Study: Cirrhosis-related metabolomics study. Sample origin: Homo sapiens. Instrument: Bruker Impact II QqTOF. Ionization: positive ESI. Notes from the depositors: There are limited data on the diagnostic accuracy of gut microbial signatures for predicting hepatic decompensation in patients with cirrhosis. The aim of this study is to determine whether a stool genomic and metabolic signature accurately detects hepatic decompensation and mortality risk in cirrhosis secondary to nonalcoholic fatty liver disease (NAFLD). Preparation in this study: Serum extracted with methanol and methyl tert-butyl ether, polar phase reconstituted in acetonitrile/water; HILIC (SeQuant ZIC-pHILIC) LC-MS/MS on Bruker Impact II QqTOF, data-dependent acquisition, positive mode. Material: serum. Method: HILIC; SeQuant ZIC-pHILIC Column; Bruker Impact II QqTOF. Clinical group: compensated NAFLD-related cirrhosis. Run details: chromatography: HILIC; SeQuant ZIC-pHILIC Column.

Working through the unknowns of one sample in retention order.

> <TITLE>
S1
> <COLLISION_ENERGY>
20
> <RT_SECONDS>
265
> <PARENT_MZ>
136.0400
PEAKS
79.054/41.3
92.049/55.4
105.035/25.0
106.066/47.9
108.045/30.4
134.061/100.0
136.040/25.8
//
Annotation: The ion is C7H6NO2+. Another ion of the same compound would help confirm this. Much of the strong signal is not assigned to this ion.

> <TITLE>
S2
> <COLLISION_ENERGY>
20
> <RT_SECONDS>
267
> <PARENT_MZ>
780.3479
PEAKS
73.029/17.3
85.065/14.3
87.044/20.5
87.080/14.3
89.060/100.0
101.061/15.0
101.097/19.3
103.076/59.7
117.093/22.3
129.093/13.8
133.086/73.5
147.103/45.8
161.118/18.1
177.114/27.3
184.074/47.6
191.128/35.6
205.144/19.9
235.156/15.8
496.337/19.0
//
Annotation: By mass alone: 89.060 C4H9O2+, 87.044 C4H7O2+, 73.029 C3H5O2+. Often a marker: 89.060 (polyethylene glycol unit); isomers are possible. The spectrum may be mixed.

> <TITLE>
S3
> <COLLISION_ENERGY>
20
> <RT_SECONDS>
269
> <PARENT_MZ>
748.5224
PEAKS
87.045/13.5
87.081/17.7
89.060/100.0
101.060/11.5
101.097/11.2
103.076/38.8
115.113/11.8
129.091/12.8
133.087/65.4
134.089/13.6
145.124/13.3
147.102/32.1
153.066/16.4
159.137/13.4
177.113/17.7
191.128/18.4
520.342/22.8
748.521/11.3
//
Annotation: By mass alone: 89.060 C4H9O2+, 87.045 C4H7O2+. Often a marker: 89.060 (polyethylene glycol unit); isomers are possible. The spectrum may be mixed.

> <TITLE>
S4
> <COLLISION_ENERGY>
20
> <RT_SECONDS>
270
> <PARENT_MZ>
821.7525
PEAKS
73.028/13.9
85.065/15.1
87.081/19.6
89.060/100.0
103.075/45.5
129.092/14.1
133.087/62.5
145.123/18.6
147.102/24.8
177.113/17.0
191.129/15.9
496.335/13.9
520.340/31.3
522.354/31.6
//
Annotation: By mass alone: 89.060 C4H9O2+, 73.028 C3H5O2+. Often a marker: 89.060 (polyethylene glycol unit); isomers are possible. The spectrum may be mixed.

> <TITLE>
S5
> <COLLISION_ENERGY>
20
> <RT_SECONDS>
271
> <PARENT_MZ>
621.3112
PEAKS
89.059/27.5 C4H9O2+
361.273/100.0 C23H37O3+
362.278/40.3
363.291/40.9 C23H39O3+
//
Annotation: Best ion formula, uncertain: C29H50O12P+. Another ion of the same compound would help confirm this. Estimated probability 0.84.

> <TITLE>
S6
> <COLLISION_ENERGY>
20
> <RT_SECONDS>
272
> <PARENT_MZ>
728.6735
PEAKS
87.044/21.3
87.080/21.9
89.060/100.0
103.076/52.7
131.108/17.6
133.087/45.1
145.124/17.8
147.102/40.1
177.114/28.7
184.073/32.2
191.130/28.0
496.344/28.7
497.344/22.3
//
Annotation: By mass alone: 89.060 C4H9O2+, 87.044 C4H7O2+. Often a marker: 89.060 (polyethylene glycol unit); isomers are possible. The spectrum may be mixed.

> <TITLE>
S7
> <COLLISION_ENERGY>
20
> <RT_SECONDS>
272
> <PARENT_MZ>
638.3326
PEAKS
361.273/100.0 C23H37O3+
362.276/19.8
363.288/19.5 C23H39O3+
603.294/44.1 C29H48O11P+ (H2O + NH3 lost)
621.307/25.4 C29H50O12P+ (NH3 lost)
//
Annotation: Probably LPI 20:4, C29H49O12P, as [M+NH4]+. Estimated probability 0.74.

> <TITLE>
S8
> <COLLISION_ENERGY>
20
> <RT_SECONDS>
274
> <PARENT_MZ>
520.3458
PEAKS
104.107/69.8 C5H14NO+
184.074/100.0 C5H15NO4P+
185.077/5.2
520.342/75.1 precursor
//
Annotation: C26H51NO7P+; most likely C26H50NO7P as [M+H]+. No structure assigned. Class: Glycerophospholipids. Estimated probability 0.97.

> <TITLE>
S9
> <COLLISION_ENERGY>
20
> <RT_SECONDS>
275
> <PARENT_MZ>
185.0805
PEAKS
121.064/100.0 C8H9O+ (CH2O2 + H2O lost)
166.052/80.9
//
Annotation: Best ion formula, uncertain: C9H13O4+. This scan alone may not settle the call. Estimated probability 0.83.

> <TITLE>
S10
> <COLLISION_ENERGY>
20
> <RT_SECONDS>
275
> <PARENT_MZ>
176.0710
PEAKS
103.054/12.4 C8H7+ (C2H3NO2 lost)
130.066/100.0 C9H8N+ indolylmethyl (quinolinium)
131.070/7.4
//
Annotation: [M+H]+ of C10H9NO2, probably Indole-3-acetic acid, O=C(O)Cc1c[nH]c2ccccc12. Class: Indoles and derivatives. Estimated probability 0.71.
Ranked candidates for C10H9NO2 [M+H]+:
  Indole-3-acetic acid, O=C(O)Cc1c[nH]c2ccccc12 (71%)
  something else (29%)

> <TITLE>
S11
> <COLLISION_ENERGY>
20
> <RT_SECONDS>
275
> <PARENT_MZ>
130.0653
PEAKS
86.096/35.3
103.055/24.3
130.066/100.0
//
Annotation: The ion is C9H8N+. Possibly formed in the source.

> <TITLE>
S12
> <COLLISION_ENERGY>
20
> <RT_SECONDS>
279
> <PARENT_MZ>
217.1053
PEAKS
79.055/24.7 C6H7+
85.028/60.9 C4H5O2+
93.070/37.8 C7H9+
107.050/42.2 C7H7O+
111.081/12.1 C7H11O+
121.066/100.0 C8H9O+ (C2H8O4 lost)
125.061/12.5 C7H9O2+ (C3H8O3 lost)
139.077/61.2 C8H11O2+ (C2H6O3 lost)
149.061/68.4 C9H9O2+ (CH8O3 lost)
167.071/73.8 C9H11O3+ (CH6O2 lost)
185.082/92.1 C9H13O4+ (CH4O lost)
203.092/29.4 C9H15O5+ (CH2 lost)
//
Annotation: C10H17O5+; most likely C10H16O5 as [M+H]+. No structure assigned. Estimated probability 0.87.

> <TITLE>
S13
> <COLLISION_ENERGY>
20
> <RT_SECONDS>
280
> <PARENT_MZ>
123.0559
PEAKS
78.034/9.5 C5H4N+ (CH3NO lost)
80.049/48.6 C5H6N+ (HNCO lost)
96.045/10.4 C5H6NO+ (HCN lost)
123.056/100.0 precursor
//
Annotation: [M+H]+ of C6H6N2O, probably Nicotinamide, NC(=O)c1cccnc1. Class: Pyridines and derivatives. Estimated probability 0.90.
Ranked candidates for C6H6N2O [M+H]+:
  Nicotinamide, NC(=O)c1cccnc1 (90%)
  something else (10%)

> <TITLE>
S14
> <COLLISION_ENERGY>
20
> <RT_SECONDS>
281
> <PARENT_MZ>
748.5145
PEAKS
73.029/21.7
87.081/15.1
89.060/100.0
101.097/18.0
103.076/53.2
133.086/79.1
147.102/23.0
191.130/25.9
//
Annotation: By mass alone: 89.060 C4H9O2+, 73.029 C3H5O2+. Often a marker: 89.060 (polyethylene glycol unit); isomers are possible. Ranked ion formulas (unconfirmed): C39H75NO10P+ 0.40. The spectrum may be mixed.

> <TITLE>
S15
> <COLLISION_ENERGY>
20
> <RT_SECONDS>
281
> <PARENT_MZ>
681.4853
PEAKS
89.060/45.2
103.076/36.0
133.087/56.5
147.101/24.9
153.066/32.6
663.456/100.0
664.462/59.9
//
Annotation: Precursor loses NH3 to 664.462. By mass alone: 89.060 C4H9O2+. Often a marker: 89.060 (polyethylene glycol unit); isomers are possible. Ranked ion formulas (unconfirmed): C36H65N4O8+ 0.16; C34H69N2O11+ 0.09.

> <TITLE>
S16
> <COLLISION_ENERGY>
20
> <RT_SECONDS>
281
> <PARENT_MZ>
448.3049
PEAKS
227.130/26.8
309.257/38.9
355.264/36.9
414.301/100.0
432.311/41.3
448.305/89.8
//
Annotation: The ion is C26H42NO5+. This scan alone may not settle the call.

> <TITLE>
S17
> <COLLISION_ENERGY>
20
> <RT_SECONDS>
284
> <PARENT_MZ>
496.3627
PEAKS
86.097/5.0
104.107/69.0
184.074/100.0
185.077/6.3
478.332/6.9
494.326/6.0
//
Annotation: By mass alone: 104.107 C5H14NO+. Often a marker: 104.107 (choline); isomers are possible. Ranked ion formulas (unconfirmed): C26H51NNaO6+ 0.20.

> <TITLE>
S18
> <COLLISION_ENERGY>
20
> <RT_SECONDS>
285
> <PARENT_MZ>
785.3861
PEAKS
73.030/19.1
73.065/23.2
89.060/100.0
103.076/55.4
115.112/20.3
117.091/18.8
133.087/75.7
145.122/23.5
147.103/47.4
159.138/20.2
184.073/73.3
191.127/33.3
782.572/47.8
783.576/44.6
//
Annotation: By mass alone: 89.060 C4H9O2+, 73.030 C3H5O2+. Often a marker: 89.060 (polyethylene glycol unit); isomers are possible. The spectrum may be mixed.

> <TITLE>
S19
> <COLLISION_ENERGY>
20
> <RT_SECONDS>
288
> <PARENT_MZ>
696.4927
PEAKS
73.028/27.6 C3H5O2+
87.044/33.3 C4H7O2+
89.060/100.0 C4H9O2+
103.075/48.4 C5H11O2+
133.087/71.5 C6H13O3+
147.103/42.2 C7H15O3+
177.111/28.7 C8H17O4+
191.127/27.5 C9H19O4+
//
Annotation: Best ion formula, uncertain: C35H70NO12+. This spectrum alone may not be enough to confirm it. Estimated probability 0.61. The spectrum may be mixed.
